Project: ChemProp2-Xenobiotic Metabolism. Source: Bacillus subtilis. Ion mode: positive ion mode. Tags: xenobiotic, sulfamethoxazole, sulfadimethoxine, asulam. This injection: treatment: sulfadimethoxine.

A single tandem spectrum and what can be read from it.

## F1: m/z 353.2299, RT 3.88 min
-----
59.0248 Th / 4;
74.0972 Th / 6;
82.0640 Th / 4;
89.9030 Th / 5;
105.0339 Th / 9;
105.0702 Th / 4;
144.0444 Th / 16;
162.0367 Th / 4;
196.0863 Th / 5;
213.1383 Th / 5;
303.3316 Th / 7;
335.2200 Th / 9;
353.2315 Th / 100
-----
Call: Losses from the precursor: H2O to 335.2200. Small ions: 144.0444 C9H6NO+, 105.0702 C8H9+.
